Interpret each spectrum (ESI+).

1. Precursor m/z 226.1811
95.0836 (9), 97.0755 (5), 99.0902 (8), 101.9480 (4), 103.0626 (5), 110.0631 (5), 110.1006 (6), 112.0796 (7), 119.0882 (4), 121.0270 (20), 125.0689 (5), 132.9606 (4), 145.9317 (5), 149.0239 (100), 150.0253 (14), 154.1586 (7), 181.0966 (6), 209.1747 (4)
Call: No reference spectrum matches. No confident formula. Low-mass fragments fit 154.1586 C10H20N+. Elutes at 8.1 min.

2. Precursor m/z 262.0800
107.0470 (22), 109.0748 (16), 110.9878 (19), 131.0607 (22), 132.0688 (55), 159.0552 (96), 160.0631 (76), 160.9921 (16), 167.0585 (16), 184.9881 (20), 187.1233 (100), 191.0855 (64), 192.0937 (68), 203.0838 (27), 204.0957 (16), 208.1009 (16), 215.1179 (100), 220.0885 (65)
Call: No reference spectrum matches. No confident formula. Elutes at 6.6 min.

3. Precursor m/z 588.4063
122.0958 (84, C8H12N+), 185.1654 (61, C10H21N2O+), 186.1676 (28), 199.1821 (31), 213.1593 (92), 227.1765 (65), 235.1783 (64), 261.1581 (22), 263.1751 (100), 303.0986 (24), 304.1025 (25), 326.2439 (71), 362.2436 (25), 376.2586 (94), 447.3318 (32), 475.3223 (21), 560.4210 (32), 588.4136 (55)
Call: Likely formula C30H55N5O5 ([M+Na]+, ion C30H55N5NaO5+). Likely class: Carboxylic acids and derivatives. Another ion of the same compound would help confirm this. Elutes at 10.5 min.

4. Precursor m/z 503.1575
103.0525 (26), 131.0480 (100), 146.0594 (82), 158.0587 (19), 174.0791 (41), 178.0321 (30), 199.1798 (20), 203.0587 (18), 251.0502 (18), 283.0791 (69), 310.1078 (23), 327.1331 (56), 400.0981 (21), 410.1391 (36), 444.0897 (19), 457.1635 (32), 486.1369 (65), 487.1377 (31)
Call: Likely calcium adduct ion: CaC18H34NO11Na+. Elutes at 7.5 min.

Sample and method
Species: Photorhabdus or Xenorhabdus
Mass spectrometer: impact
Preparation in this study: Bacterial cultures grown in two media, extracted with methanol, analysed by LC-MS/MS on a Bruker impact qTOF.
Run details: extract: methanol; method: Bruker impact qTOF LC-MS/MS; material: bacterial culture extract
Study: PhotoXeno Thai screen
MassIVE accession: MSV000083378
